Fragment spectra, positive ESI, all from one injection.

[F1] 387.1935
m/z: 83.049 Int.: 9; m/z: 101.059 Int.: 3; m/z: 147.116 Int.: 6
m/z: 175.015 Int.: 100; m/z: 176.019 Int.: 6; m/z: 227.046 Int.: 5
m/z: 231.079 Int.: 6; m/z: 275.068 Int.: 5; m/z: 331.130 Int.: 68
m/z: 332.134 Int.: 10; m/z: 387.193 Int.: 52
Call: Best ion formula, uncertain: C19H32O6P+. Confidence 0.66. tR 10.0 min.
Assigned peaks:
83.049: C5H7O+
147.116: C11H15+
175.015: C6H8O4P+
227.046: C10H12O4P+ (loss of C9H20O2)
231.079: C10H16O4P+ (loss of C9H16O2)
275.068: C11H16O6P+ (loss of C8H16)
331.130: C15H24O6P+ (loss of C4H8)
387.193: C19H32O6P+ precursor
Candidates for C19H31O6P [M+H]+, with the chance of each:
CC(C)(C)c1ccc(OP2(=O)OCC(CO)(CO)CO2)c(C(C)(C)C)c1 (in silico) 0.18
none of these 0.82

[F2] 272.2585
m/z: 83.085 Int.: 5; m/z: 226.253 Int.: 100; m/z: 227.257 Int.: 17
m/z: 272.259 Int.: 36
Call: [M+H]+ of C16H33NO2; a weak lead is 2-aminohexadecanoic acid, CCCCCCCCCCCCCCC(N)C(=O)O or something close to it. Class: Carboxylic acids and derivatives. Confidence 0.53. tR 10.5 min.
Assigned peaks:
83.085: C6H11+ (loss of C10H23NO2)
226.253: C15H32N+ (loss of CH2O2)
272.259: C16H34NO2+ precursor
Candidates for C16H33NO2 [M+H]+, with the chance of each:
2-aminohexadecanoic acid, CCCCCCCCCCCCCCC(N)C(=O)O 0.53
none of these 0.47

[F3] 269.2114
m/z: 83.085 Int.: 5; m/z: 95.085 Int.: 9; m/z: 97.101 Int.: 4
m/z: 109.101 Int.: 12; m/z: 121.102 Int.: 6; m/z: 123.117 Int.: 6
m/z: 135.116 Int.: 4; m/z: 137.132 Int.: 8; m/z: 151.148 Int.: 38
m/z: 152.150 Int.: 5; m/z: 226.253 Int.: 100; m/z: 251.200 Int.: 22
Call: Neutral losses: H2O to 251.200. By mass alone: 151.148 C11H19+, 137.132 C10H17+, 123.117 C9H15+, 109.101 C8H13+, 95.085 C7H11+, 83.085 C6H11+. tR 10.7 min.

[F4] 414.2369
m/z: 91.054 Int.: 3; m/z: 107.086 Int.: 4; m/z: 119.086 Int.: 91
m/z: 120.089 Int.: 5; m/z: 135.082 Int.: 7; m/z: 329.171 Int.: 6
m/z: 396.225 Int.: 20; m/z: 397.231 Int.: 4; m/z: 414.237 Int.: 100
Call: Neutral losses: H2O to 396.225. By mass alone: 119.086 C9H11+. tR 10.8 min.

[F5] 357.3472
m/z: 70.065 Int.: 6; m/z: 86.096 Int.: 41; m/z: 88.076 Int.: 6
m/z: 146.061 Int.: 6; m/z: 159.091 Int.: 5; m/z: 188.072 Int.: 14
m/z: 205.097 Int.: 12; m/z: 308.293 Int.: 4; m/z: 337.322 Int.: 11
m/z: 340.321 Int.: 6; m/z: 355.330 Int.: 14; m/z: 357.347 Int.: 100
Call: Likely formula C21H44N2O2 ([M+H]+, ion C21H45N2O2+). Confidence 0.83. tR 11.1 min.
Assigned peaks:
70.065: C4H8N+
86.096: C5H12N+
88.076: C4H10NO+
308.293: C20H38NO+ (loss of CH7NO)
340.321: C21H42NO2+ (loss of NH3)
357.347: C21H45N2O2+ precursor
Candidates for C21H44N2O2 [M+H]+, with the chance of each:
CCCCCCCCCCCCCC(O)CC(=O)NCCCCCN (in silico) 0.12
NCCCCCNC(=O)CCCCCCCCCCCCCCCO (in silico) 0.04
none of these 0.84

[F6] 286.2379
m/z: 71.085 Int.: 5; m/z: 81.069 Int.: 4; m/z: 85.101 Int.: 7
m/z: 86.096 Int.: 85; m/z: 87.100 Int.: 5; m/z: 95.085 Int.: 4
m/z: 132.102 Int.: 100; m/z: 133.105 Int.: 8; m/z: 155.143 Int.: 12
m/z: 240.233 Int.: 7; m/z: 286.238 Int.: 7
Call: [M+H]+ of C16H31NO3; a weak lead is 2-(decanoylamino)hexanoic acid, CCCCCCCCCC(=O)NC(CCCC)C(=O)O or something close to it. Confidence 0.51. tR 11.2 min.
Assigned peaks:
71.085: C5H11+
85.101: C6H13+
86.096: C5H12N+
95.085: C7H11+ (loss of C9H21NO3)
132.102: C6H14NO2+ (loss of C10H18O)
155.143: C10H19O+ (loss of C6H13NO2)
240.233: C15H30NO+ (loss of CH2O2)
286.238: C16H32NO3+ precursor
Candidates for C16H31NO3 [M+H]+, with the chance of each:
Leu-C10:0, CCCCCCCCCC(=O)NC(CC(C)C)C(=O)O 0.30
2-(decanoylamino)hexanoic acid, CCCCCCCCCC(=O)NC(CCCC)C(=O)O 0.04
2-(decanoylamino)-3-methylpentanoic acid, CCCCCCCCCC(=O)NC(C(=O)O)C(C)CC (in silico) 0.03
none of these 0.63

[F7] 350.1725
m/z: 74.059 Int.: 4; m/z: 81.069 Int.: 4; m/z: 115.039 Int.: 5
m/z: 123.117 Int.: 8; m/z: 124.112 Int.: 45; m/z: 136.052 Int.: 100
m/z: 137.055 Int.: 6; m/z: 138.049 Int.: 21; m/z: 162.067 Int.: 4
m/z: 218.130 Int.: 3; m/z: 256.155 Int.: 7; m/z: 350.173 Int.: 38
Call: By mass alone: 124.112 C8H14N+, 123.117 C9H15+. tR 11.5 min.

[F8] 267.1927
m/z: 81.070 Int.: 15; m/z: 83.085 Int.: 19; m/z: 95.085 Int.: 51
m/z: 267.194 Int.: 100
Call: Best ion formula, uncertain: C16H27O3+. This ion alone may not settle the call. Confidence 0.60. tR 11.8 min.
Assigned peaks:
81.070: C6H9+ (loss of C10H18O3)
83.085: C6H11+ (loss of C10H16O3)
95.085: C7H11+ (loss of C9H16O3)
267.194: C16H27O3+ precursor

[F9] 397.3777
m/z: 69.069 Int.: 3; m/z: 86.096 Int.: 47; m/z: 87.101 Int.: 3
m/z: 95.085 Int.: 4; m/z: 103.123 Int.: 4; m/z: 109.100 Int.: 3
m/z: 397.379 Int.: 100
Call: Likely formula C24H48N2O2 ([M+H]+, ion C24H49N2O2+). Confidence 0.87. tR 12.2 min.
Assigned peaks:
69.069: C5H9+
86.096: C5H12N+
95.085: C7H11+
103.123: C5H15N2+
109.100: C8H13+
397.379: C24H49N2O2+ precursor

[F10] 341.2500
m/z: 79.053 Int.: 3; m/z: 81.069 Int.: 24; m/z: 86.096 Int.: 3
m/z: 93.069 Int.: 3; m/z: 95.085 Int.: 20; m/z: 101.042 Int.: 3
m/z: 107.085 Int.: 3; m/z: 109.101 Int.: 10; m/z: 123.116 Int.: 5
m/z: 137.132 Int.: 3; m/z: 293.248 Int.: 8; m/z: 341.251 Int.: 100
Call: Neutral losses: CH4S to 293.248. By mass alone: 137.132 C10H17+, 109.101 C8H13+, 107.085 C8H11+, 95.085 C7H11+, 93.069 C7H9+, 86.096 C5H12N+. tR 12.3 min.

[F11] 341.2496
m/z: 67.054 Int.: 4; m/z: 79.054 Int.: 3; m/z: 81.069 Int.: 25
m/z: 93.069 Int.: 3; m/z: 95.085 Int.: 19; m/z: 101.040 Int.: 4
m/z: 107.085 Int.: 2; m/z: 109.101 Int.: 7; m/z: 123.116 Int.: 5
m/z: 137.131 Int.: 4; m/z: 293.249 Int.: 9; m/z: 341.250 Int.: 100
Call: Best ion formula, uncertain: C20H37O2S+. Confidence 0.66. tR 12.9 min.
Assigned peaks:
67.054: C5H7+
79.054: C6H7+
81.069: C6H9+
93.069: C7H9+
95.085: C7H11+
101.040: C5H9S+
107.085: C8H11+
109.101: C8H13+
123.116: C9H15+
137.131: C10H17+
293.249: C19H33O2+ (loss of CH4S)
341.250: C20H37O2S+ precursor

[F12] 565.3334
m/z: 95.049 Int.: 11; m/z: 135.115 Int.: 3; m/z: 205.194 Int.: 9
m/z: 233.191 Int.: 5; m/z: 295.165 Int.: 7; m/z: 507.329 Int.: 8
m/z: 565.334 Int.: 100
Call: [M+Na]+ of C29H50O9; a weak lead is CCCCCCCCCc1ccc(OCCOCCOCCOCCOCCOCCOCC(=O)O)cc1 or something close to it. This ion alone may not settle the call. Confidence 0.51. tR 12.9 min.
Assigned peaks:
95.049: C6H7O+
233.191: C16H25O+
565.334: C29H50NaO9+ precursor

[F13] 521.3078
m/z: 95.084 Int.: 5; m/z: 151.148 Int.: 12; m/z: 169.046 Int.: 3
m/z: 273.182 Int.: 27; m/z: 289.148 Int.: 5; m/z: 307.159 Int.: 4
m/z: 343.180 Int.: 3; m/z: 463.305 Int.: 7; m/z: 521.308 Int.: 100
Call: Best ion formula, uncertain: C27H46NaO8+. This scan alone may not settle the call. Confidence 0.76. tR 13.0 min.
Assigned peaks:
95.084: C7H11+
151.148: C11H19+
169.046: C6H10NaO4+
521.308: C27H46NaO8+ precursor
Candidates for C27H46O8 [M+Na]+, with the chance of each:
CCCCCCCCCc1ccc(OCCOCCOCCOCCOCCOCC(=O)O)cc1 0.17
CCC(C)CCC(CC)c1ccc(OCCOCCOCCOCCOCCOCC(=O)O)cc1 0.03
none of these 0.80

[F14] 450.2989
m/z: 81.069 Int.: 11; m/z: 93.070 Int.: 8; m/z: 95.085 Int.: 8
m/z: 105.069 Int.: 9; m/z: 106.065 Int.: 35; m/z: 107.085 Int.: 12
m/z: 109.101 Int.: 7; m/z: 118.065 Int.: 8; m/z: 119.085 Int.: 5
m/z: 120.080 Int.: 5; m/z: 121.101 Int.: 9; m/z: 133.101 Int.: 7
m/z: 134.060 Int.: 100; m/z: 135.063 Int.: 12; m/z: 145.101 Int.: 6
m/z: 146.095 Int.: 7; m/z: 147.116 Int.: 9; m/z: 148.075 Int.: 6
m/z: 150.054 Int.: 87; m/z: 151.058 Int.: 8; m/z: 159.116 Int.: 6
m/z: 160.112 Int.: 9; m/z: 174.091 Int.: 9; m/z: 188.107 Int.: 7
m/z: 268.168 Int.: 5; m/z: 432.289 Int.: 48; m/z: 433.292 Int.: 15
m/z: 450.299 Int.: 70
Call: Best ion formula, uncertain: C29H40NO3+. Confidence 0.70. tR 13.2 min.
Assigned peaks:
81.069: C6H9+
93.070: C7H9+
95.085: C7H11+
105.069: C8H9+
106.065: C7H8N+
107.085: C8H11+
109.101: C8H13+
118.065: C8H8N+
119.085: C9H11+
120.080: C8H10N+
121.101: C9H13+
133.101: C10H13+
134.060: C8H8NO+
145.101: C11H13+
146.095: C10H12N+
147.116: C11H15+
148.075: C9H10NO+
150.054: C8H8NO2+
159.116: C12H15+
160.112: C11H14N+
174.091: C11H12NO+
188.107: C12H14NO+
268.168: C18H22NO+ (loss of C11H18O2)
432.289: C29H38NO2+ (loss of H2O)
450.299: C29H40NO3+ precursor

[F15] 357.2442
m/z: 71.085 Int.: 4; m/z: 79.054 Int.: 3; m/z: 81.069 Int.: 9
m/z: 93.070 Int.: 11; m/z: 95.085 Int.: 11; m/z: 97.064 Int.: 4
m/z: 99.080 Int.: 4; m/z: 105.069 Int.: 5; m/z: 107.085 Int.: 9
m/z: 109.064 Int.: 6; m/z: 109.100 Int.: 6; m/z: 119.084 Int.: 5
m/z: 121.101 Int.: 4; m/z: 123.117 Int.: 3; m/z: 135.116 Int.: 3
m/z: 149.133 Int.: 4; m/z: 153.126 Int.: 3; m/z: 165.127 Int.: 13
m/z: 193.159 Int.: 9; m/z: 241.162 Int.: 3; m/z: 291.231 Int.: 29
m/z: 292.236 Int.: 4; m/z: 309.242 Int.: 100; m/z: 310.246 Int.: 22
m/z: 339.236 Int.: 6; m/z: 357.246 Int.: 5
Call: Neutral losses: CH4S to 309.242. Formula candidates: C20H37O3S+ (score 0.70, explains 93%). Assuming C20H37O3S+: main product ions: 339.236 C20H35O2S+, 309.242 C19H33O3+, 291.231 C19H31O2+, 193.159 C13H21O+, 165.127 C11H17O+, 149.133 C11H17+, 119.084 C9H11+, 109.100 C8H13+, 109.064 C7H9O+, 107.085 C8H11+, 105.069 C8H9+, 99.080 C6H11O+, 95.085 C7H11+, 93.070 C7H9+, 81.069 C6H9+. tR 13.5 min.

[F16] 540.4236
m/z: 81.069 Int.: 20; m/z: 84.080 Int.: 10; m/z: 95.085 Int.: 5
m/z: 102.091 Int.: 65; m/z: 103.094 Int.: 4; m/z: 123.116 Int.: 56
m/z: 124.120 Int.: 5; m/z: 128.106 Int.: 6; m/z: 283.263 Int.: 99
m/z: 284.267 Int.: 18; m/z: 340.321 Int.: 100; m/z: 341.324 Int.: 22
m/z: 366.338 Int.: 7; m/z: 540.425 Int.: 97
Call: Likely formula C31H57NO6 ([M+H]+, ion C31H58NO6+). Confidence 0.79. tR 13.9 min.
Assigned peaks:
81.069: C6H9+
84.080: C5H10N+
95.085: C7H11+
102.091: C5H12NO+
123.116: C9H15+
128.106: C7H14NO+
283.263: C18H35O2+
340.321: C21H42NO2+
366.338: C23H44NO2+ (loss of C8H14O4)
540.425: C31H58NO6+ precursor
Candidates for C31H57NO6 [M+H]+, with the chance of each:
CCCCCCCCCCCCCCCC(=O)OCCN1C(C)(C)CC(OC(=O)CCC(=O)O)CC1(C)C (in silico) 0.23
none of these 0.77

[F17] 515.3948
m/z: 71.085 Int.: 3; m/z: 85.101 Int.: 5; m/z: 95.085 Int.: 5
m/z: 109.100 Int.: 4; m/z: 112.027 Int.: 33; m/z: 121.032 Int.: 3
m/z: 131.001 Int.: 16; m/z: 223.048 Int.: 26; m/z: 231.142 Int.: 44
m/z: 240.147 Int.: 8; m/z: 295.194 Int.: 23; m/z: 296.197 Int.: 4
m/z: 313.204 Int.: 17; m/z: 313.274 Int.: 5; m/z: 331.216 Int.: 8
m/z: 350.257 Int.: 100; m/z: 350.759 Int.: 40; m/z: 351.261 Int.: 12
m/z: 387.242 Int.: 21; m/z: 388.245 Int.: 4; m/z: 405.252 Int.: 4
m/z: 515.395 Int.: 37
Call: By mass alone: 95.085 C7H11+, 85.101 C6H13+. tR 14.7 min.

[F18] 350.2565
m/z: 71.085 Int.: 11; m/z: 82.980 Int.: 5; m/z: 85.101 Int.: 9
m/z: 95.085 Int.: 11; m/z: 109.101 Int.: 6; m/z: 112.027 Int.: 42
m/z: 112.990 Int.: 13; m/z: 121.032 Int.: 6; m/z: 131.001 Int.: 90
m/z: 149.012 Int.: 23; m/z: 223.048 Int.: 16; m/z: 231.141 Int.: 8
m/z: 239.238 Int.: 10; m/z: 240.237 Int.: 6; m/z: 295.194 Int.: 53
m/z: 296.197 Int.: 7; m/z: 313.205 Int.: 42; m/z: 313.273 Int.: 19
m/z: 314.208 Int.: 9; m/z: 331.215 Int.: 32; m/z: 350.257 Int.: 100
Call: By mass alone: 109.101 C8H13+, 85.101 C6H13+, 71.085 C5H11+. tR 14.7 min.

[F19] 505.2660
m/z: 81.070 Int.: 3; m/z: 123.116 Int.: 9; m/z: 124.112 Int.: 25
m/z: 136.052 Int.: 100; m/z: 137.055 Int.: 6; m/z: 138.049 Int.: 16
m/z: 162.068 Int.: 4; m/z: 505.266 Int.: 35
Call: By mass alone: 124.112 C8H14N+, 123.116 C9H15+. tR 15.0 min.

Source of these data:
Source: Burkholderia
Acquired on: impact
This injection: medium: LB; strain: Burkholderia multivorans ATCC 17616; time: 48 h; extract: ethyl acetate
Data set: Burkholderia trimethoprim LB
Keywords: Burkholderia, Trimethoprim
